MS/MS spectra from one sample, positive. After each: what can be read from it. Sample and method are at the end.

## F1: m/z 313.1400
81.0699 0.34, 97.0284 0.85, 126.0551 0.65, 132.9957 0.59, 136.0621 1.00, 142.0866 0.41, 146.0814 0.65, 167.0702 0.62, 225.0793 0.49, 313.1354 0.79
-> Low-mass fragments fit 146.0814 C6H12NO3+, 81.0699 C6H9+. Formula candidates: C14H21N2O6+ (78% of fragment height). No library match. Retention 0.4 min.

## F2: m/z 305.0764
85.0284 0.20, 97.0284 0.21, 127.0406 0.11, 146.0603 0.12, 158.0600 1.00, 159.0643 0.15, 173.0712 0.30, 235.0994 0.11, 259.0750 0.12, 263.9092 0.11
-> Formula candidates: C14H13N2O6+ (71% of fragment height). If right, neutral C14H12N2O6, [M+H]+. If C14H13N2O6+: fragments: 173.0712 C10H9N2O+, 158.0600 C10H8NO+, 146.0603 C9H8NO+, 97.0284 C5H5O2+, 85.0284 C4H5O2+. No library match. Retention 0.5 min.

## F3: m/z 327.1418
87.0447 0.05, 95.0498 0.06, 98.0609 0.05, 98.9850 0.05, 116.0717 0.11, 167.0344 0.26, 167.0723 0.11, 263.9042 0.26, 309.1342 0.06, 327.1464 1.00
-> Low-mass fragments fit 116.0717 C5H10NO2+, 98.0609 C5H8NO+, 87.0447 C4H7O2+. No confident formula. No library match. Retention 0.6 min.

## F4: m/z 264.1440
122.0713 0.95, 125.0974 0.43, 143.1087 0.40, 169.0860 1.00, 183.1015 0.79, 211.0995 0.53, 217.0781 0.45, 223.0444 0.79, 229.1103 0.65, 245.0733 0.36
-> Ion formula C11H22NO6+; adduct and structure open. This scan alone may not settle the call. Retention 0.8 min.

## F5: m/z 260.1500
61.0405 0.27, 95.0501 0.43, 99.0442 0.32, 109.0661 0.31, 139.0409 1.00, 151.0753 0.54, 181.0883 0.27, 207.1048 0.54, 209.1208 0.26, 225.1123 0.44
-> Tentative composition C12H22NO5+. Retention 1.1 min.

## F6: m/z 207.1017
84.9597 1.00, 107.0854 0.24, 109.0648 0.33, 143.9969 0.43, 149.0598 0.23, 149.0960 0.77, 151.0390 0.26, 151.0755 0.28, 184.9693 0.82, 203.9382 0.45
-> Mass differences fit C4H8 to 151.0390. Low-mass fragments fit 107.0854 C8H11+. No confident formula. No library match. Retention 1.4 min.

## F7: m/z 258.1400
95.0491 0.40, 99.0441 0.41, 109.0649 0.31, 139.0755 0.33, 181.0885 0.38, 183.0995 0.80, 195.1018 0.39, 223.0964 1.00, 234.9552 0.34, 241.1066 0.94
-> No confident formula. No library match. Retention 1.4 min.

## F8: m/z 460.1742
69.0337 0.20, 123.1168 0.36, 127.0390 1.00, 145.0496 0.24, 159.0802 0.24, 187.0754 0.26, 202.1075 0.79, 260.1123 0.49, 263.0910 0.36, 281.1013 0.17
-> Low-mass fragments fit 123.1168 C9H15+. Formula candidates: C27H26NO6+ (97% of fragment height). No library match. Retention 1.7 min.

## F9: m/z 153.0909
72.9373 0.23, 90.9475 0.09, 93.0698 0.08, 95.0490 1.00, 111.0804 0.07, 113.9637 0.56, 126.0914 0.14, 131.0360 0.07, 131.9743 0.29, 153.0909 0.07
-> Likely formula C9H12O2 ([M+H]+, ion C9H13O2+). Some main peaks are unassigned, so the spectrum may be mixed. Retention 1.8 min.

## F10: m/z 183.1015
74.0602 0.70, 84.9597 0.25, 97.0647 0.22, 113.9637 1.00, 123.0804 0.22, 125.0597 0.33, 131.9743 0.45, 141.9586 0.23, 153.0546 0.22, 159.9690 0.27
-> Likely formula C10H14O3 ([M+H]+, ion C10H15O3+). Some main peaks are unassigned, so the spectrum may be mixed. Retention 1.9 min.

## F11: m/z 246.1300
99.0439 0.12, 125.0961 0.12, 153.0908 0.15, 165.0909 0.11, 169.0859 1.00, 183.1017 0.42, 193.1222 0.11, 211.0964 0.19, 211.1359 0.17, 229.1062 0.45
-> No confident formula. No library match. Retention 2.1 min.

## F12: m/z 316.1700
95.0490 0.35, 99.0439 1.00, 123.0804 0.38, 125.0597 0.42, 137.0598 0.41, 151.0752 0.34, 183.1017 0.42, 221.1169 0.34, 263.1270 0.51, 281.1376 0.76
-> No confident formula. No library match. Retention 2.2 min.

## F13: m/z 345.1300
95.0490 0.13 (C6H7O+), 99.0439 0.19 (C5H7O2+), 109.0648 0.14 (C7H9O+), 123.0804 0.12, 125.0598 0.13 (C7H9O2+), 183.1040 0.15, 211.0754 1.00 (C14H11O2+), 212.0788 0.21, 225.0911 0.31 (C15H13O2+), 263.1051 0.15 (C18H15O2+ (CH6O4 lost))
-> Likely formula C19H20O6 ([M+H]+, ion C19H21O6+). This scan alone may not settle the call. Estimated probability 0.82. Retention 2.2 min.
Candidates for C19H20O6 [M+H]+, with the chance of each: carpinontriol B, O=C1CCc2ccc(O)c(c2)-c2cc(ccc2O)CC(O)C(O)C1O (10%); Carpinontriol A, O=C1CC(O)C(O)Cc2ccc(O)c(c2)-c2cc(ccc2O)CC1O (9%); O=C1CC(O)Cc2ccc(O)c(c2)-c2cc(ccc2O)CC(O)C1O (4%); not listed (77%)

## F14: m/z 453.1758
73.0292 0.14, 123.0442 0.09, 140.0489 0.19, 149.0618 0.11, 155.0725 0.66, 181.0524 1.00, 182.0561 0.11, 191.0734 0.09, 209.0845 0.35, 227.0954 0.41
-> Ion formula C22H29O10+; adduct and structure open. Another ion of the same compound would help confirm this. Some main peaks are unassigned, so the spectrum may be mixed. Retention 2.3 min.

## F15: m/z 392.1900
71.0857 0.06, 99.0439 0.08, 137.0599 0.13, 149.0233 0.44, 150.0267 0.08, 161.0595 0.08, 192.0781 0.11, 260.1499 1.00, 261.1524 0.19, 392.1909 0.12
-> Mass differences fit C5H8O4 to 260.1499. Low-mass fragments fit 71.0857 C5H11+. No confident formula. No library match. Retention 2.4 min.

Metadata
Species: Homo sapiens
MS platform: Q Exactive
Preparation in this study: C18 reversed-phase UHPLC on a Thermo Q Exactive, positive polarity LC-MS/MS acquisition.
Method: C18 RP-UHPLC, positive mode, Q Exactive
Material: feces
Title: ONR HumanStudy
Tags: Sleep
